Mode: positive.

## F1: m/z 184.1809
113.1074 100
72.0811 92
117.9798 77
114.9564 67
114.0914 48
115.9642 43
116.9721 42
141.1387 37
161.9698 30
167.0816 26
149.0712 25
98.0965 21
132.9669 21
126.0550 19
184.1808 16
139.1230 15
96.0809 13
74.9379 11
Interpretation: Tentative composition C10H22N3+. Some main peaks are unassigned, so the spectrum may be mixed. RT = 6.7 min

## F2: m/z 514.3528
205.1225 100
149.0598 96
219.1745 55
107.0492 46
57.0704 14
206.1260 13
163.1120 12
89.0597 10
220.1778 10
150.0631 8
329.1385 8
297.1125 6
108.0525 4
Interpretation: Likely formula C31H44O5 ([M+NH4]+, ion C31H48NO5+). RT = 6.7 min.
Structure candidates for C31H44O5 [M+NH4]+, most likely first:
- Cc1cc(CCC(=O)O)cc(C(C)(C)C)c1OC(=O)CCc1cc(C(C)(C)C)c(O)c(C(C)(C)C)c1 15%
- other 85%
Assigned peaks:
- 57.0704 C4H9+
- 107.0492 C7H7O+
- 149.0598 C9H9O2+
- 163.1120 C11H15O+
- 205.1225 C13H17O2+
- 219.1745 C15H23O+
- 329.1385 C19H21O5+

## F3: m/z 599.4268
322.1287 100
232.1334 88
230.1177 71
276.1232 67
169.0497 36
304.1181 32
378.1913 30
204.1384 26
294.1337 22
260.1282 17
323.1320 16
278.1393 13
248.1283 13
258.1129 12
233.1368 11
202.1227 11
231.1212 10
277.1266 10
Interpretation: Fragments with one fitting formula: 169.0497 C8H9O4+. RT = 6.8 min

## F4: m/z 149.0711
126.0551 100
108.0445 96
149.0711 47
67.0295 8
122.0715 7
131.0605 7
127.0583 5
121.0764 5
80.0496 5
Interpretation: Composition C8H9N2O+; not identified further. RT = 6.8 min

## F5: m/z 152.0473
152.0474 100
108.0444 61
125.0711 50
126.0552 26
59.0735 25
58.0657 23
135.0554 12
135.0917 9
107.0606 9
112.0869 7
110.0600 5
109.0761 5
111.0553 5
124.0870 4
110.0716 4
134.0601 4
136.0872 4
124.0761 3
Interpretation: Tentative composition C6H11KNO+. Another ion of the same compound would help confirm this. RT = 6.8 min

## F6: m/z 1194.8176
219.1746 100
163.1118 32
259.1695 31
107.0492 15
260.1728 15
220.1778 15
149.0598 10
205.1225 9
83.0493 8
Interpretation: Likely Antioxidant 1010, CC(C)(C)c1cc(CCC(=O)OCC(COC(=O)CCc2cc(C(C)(C)C)c(O)c(C(C)(C)C)c2)(COC(=O)CCc2cc(C(C)(C)C)c(O)c(C(C)(C)C)c2)COC(=O)CCc2cc(C(C)(C)C)c(O)c(C(C)(C)C)c2)cc(C(C)(C)C)c1O (C73H108O12, [M+NH4]+). RT = 6.8 min.
Structure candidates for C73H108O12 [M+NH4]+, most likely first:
- Antioxidant 1010, CC(C)(C)c1cc(CCC(=O)OCC(COC(=O)CCc2cc(C(C)(C)C)c(O)c(C(C)(C)C)c2)(COC(=O)CCc2cc(C(C)(C)C)c(O)c(C(C)(C)C)c2)COC(=O)CCc2cc(C(C)(C)C)c(O)c(C(C)(C)C)c2)cc(C(C)(C)C)c1O 73%
- other 27%
Assigned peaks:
- 83.0493 C5H7O+
- 107.0492 C7H7O+ hydroxybenzyl
- 149.0598 C9H9O2+
- 163.1118 C11H15O+
- 205.1225 C13H17O2+
- 219.1746 C15H23O+ (*Cc1cc(C(C)(C)C)c(O)c(C(C)(C)C)c1)
- 259.1695 C17H23O2+

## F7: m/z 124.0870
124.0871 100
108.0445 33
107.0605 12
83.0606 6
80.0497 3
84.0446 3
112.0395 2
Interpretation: Likely formula C6H9N3 ([M+H]+, ion C6H10N3+). RT = 6.9 min

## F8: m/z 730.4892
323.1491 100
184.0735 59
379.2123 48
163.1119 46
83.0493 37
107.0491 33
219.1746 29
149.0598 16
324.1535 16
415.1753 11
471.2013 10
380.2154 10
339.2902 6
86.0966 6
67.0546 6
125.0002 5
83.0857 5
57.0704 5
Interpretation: Fragments with one fitting formula: 163.1119 C11H15O+, 107.0491 C7H7O+, 86.0966 C5H12N+, 83.0493 C5H7O+, 67.0546 C5H7+. RT = 6.9 min

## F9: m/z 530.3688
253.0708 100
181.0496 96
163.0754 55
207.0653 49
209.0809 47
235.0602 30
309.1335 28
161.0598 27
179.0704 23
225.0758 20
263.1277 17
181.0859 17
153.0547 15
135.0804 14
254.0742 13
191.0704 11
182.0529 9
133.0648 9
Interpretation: Likely formula C28H48O8 ([M+NH4]+, ion C28H52NO8+). RT = 6.9 min.
Assigned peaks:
- 133.0648 C9H9O+
- 135.0804 C9H11O+
- 153.0547 C8H9O3+
- 161.0598 C10H9O2+
- 163.0754 C10H11O2+
- 179.0704 C10H11O3+
- 181.0496 C9H9O4+
- 181.0859 C10H13O3+
- 191.0704 C11H11O3+
- 207.0653 C11H11O4+
- 209.0809 C11H13O4+
- 225.0758 C11H13O5+
- 235.0602 C12H11O5+
- 253.0708 C12H13O6+
- 263.1277 C15H19O4+

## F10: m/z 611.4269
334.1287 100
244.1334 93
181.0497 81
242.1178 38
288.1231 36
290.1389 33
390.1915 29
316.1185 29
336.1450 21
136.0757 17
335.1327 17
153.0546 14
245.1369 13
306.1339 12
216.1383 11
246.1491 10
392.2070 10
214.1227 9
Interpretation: Fragments with one fitting formula: 153.0546 C8H9O3+, 136.0757 C8H10NO+. Possible markers: 136.0757 (tyrosine immonium). RT = 6.9 min

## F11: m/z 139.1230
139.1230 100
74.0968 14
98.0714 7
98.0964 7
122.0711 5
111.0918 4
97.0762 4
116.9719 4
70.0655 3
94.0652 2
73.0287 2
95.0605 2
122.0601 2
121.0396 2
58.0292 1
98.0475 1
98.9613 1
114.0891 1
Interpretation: Tentative composition C8H15N2+. RT = 6.9 min.
Assigned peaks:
- 70.0655 C4H8N+ loss of C4H7N
- 74.0968 C4H12N+ loss of C4H3N
- 94.0652 C6H8N+ loss of C2H7N
- 95.0605 C5H7N2+ loss of C3H8
- 97.0762 C5H9N2+ loss of C3H6
- 98.0964 C6H12N+ loss of C2H3N
- 111.0918 C6H11N2+ loss of C2H4
- 139.1230 precursor

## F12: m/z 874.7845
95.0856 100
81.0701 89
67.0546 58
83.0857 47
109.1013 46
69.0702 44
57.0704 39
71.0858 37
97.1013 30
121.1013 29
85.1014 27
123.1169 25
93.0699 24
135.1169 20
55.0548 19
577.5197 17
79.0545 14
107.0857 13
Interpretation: Tentative composition C55H104NO6+. RT = 6.9 min.
Assigned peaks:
- 55.0548 C4H7+
- 57.0704 C4H9+
- 67.0546 C5H7+
- 69.0702 C5H9+
- 71.0858 C5H11+
- 79.0545 C6H7+
- 81.0701 C6H9+
- 83.0857 C6H11+
- 85.1014 C6H13+
- 93.0699 C7H9+
- 95.0856 C7H11+
- 97.1013 C7H13+
- 107.0857 C8H11+
- 109.1013 C8H13+
- 121.1013 C9H13+
- 123.1169 C9H15+
- 135.1169 C10H15+
- 577.5197 C37H69O4+

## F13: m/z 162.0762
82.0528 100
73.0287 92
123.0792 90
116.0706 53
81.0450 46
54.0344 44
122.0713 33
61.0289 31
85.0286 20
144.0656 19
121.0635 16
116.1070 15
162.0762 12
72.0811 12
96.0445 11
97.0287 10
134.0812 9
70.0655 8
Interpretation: Composition C6H12NO4+; not identified further. RT = 7.1 min

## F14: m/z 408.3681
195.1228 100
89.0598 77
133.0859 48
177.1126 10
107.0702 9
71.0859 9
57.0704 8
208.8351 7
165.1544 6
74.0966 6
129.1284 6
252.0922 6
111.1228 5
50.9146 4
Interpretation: [M+NH4]+ of C22H46O5; a weak lead is 2-[2-[2-(2-tetradecoxyethoxy)ethoxy]ethoxy]ethanol, CCCCCCCCCCCCCCOCCOCCOCCOCCO or something close to it. RT = 7.1 min.
Structure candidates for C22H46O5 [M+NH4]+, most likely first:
- 2-[2-[2-(2-tetradecoxyethoxy)ethoxy]ethoxy]ethanol, CCCCCCCCCCCCCCOCCOCCOCCOCCO 62%
- other 38%
Assigned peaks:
- 57.0704 C4H9+
- 71.0859 C5H11+
- 107.0702 C4H11O3+
- 129.1284 C8H17O+
- 195.1228 C8H19O5+

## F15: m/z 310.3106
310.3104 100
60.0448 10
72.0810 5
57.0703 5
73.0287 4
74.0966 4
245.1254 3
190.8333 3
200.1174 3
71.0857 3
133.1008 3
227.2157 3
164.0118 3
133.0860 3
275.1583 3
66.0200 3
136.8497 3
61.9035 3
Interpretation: Likely formula C20H39NO ([M+H]+, ion C20H40NO+). RT = 7.1 min

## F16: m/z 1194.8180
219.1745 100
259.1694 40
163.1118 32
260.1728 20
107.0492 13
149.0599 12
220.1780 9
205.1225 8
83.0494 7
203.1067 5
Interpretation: Likely Antioxidant 1010, CC(C)(C)c1cc(CCC(=O)OCC(COC(=O)CCc2cc(C(C)(C)C)c(O)c(C(C)(C)C)c2)(COC(=O)CCc2cc(C(C)(C)C)c(O)c(C(C)(C)C)c2)COC(=O)CCc2cc(C(C)(C)C)c(O)c(C(C)(C)C)c2)cc(C(C)(C)C)c1O (C73H108O12, [M+NH4]+). RT = 7.2 min.
Structure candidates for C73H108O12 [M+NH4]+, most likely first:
- Antioxidant 1010, CC(C)(C)c1cc(CCC(=O)OCC(COC(=O)CCc2cc(C(C)(C)C)c(O)c(C(C)(C)C)c2)(COC(=O)CCc2cc(C(C)(C)C)c(O)c(C(C)(C)C)c2)COC(=O)CCc2cc(C(C)(C)C)c(O)c(C(C)(C)C)c2)cc(C(C)(C)C)c1O 73%
- other 27%
Assigned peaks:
- 83.0494 C5H7O+
- 107.0492 C7H7O+ hydroxybenzyl
- 149.0599 C9H9O2+
- 163.1118 C11H15O+
- 203.1067 C13H15O2+
- 205.1225 C13H17O2+
- 219.1745 C15H23O+ (*Cc1cc(C(C)(C)C)c(O)c(C(C)(C)C)c1)
- 259.1694 C17H23O2+

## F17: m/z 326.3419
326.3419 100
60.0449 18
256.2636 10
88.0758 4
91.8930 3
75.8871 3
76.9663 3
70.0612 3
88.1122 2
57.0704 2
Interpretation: [M+H]+ of C21H43NO; probably amylamine-C16:0, CCCCCCCCCCCCCCCC(=O)NCCCCC or a near isomer. RT = 7.2 min.
Assigned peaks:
- 57.0704 C4H9+
- 60.0449 C2H6NO+
- 88.0758 C4H10NO+
- 88.1122 C5H14N+
- 256.2636 C16H34NO+ loss of C5H10
- 326.3419 precursor

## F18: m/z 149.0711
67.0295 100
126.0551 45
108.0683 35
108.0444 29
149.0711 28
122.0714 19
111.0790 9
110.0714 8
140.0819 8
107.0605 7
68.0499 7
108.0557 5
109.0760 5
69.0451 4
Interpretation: Likely formula C8H8N2O ([M+H]+, ion C8H9N2O+). RT = 7.2 min.
Structure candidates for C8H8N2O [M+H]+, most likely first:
- 3-methylimidazo[1,5-a]pyridin-5-ol, Cc1ncc2cccc(O)n12 14%
- 3-methylimidazo[1,5-a]pyridin-1-ol, Cc1nc(O)c2ccccn12 7%
- 3-methylimidazo[1,5-a]pyridin-8-ol, Cc1ncc2c(O)cccn12 5%
- other 74%
Assigned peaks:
- 67.0295 C3H3N2+ loss of C5H6O
- 68.0499 C4H6N+ loss of C4H3NO
- 69.0451 C3H5N2+ loss of C5H4O
- 107.0605 C6H7N2+ loss of C2H2O
- 108.0444 C6H6NO+ loss of C2H3N
- 108.0683 C6H8N2+•
- 149.0711 precursor

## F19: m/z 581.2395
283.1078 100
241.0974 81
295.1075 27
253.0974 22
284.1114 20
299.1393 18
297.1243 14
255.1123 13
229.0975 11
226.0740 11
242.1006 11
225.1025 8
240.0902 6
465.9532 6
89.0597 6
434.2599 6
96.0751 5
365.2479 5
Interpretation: Ranked ion formulas (unconfirmed): C33H33N4O6+ (score 0.13, explains 88%). Fragments with one fitting formula: 89.0597 C4H9O2+. RT = 7.2 min

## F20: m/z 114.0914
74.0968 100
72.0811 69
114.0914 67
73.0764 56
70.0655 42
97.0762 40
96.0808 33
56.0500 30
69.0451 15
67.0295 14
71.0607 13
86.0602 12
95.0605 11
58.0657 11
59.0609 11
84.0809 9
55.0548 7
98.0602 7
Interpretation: Likely formula C6H11NO ([M+H]+, ion C6H12NO+). RT = 7.2 min.
Assigned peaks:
- 55.0548 C4H7+ loss of C2H5NO
- 56.0500 C3H6N+ loss of C3H6O
- 58.0657 C3H8N+ loss of C3H4O
- 70.0655 C4H8N+ loss of C2H4O
- 72.0811 C4H10N+ loss of C2H2O
- 84.0809 C5H10N+ loss of CH2O
- 86.0602 C4H8NO+ loss of C2H4
- 96.0808 C6H10N+ loss of H2O
- 98.0602 C5H8NO+ loss of CH4
- 114.0914 precursor

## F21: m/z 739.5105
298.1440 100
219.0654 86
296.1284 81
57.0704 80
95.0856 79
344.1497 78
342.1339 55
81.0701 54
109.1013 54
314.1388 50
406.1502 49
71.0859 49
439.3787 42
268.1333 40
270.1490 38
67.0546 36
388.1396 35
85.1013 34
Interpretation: Fragments with one fitting formula: 109.1013 C8H13+, 95.0856 C7H11+, 85.1013 C6H13+, 81.0701 C6H9+, 71.0859 C5H11+, 67.0546 C5H7+. RT = 7.3 min

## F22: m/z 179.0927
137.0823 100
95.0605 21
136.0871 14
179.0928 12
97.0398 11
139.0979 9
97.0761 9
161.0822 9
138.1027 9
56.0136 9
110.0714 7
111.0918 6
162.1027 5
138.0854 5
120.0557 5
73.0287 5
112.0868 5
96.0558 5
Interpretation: Likely formula C8H10N4O ([M+H]+, ion C8H11N4O+). RT = 7.3 min.
Structure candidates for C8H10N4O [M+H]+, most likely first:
- N-[(Z)-1-pyrazin-2-ylethylideneamino]acetamide, CC(=O)NN=C(C)c1cnccn1 11%
- other 89%
Assigned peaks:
- 56.0136 C2H2NO+
- 95.0605 C5H7N2+ loss of C3H4N2O
- 96.0558 C4H6N3+ loss of C4H5NO
- 97.0398 C4H5N2O+ loss of C4H6N2
- 97.0761 C5H9N2+ loss of C3H2N2O
- 110.0714 C5H8N3+ loss of C3H3NO
- 111.0918 C6H11N2+ loss of C2N2O
- 112.0868 C5H10N3+ loss of C3HNO
- 120.0557 C6H6N3+ loss of C2H5NO
- 136.0871 C7H10N3+ loss of HNCO
- 137.0823 C6H9N4+ loss of C2H2O
- 161.0822 C8H9N4+ loss of H2O
- 179.0928 precursor

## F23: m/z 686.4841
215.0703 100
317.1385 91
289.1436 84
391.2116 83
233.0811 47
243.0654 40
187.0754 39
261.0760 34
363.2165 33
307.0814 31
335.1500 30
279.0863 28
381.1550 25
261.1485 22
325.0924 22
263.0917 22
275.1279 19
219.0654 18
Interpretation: Tentative composition C37H68NO10+. A better scan would help confirm this. RT = 7.3 min.
Assigned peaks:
- 187.0754 C12H11O2+
- 215.0703 C13H11O3+
- 219.0654 C12H11O4+
- 233.0811 C13H13O4+
- 243.0654 C14H11O4+
- 261.0760 C14H13O5+
- 261.1485 C16H21O3+
- 263.0917 C14H15O5+
- 275.1279 C16H19O4+
- 279.0863 C14H15O6+
- 289.1436 C17H21O4+
- 307.0814 C15H15O7+
- 317.1385 C18H21O5+
- 325.0924 C15H17O8+
- 335.1500 C18H23O6+
- 363.2165 C21H31O5+

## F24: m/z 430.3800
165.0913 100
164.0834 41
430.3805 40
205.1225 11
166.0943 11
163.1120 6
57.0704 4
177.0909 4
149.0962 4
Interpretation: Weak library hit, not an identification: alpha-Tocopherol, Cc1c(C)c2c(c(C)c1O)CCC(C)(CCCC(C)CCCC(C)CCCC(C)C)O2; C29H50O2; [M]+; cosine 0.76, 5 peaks. Fragments with one fitting formula: 165.0913 C10H13O2+, 163.1120 C11H15O+. RT = 7.3 min

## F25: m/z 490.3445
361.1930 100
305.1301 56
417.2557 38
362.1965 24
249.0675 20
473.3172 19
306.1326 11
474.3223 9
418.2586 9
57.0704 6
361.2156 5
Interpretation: Tentative composition C29H49NO3P+. Class: Benzene and substituted derivatives. A better scan would help confirm this. RT = 7.3 min.
Structure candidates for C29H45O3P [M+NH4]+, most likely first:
- bis(2,4-ditert-butylphenyl) methyl phosphite, COP(Oc1ccc(C(C)(C)C)cc1C(C)(C)C)Oc1ccc(C(C)(C)C)cc1C(C)(C)C 29%
- CC(C)(C)c1ccc(OP(C)(=O)Oc2ccc(C(C)(C)C)cc2C(C)(C)C)c(C(C)(C)C)c1 8%
- other 63%
Assigned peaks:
- 57.0704 C4H9+
- 249.0675 C13H14O3P+
- 305.1301 C17H22O3P+
- 361.1930 C21H30O3P+
- 417.2557 C25H38O3P+ loss of C4H11N
- 473.3172 C29H46O3P+ loss of NH3

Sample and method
Organism: Homo sapiens
Acquired on: Q Exactive
Run details: material: human milk
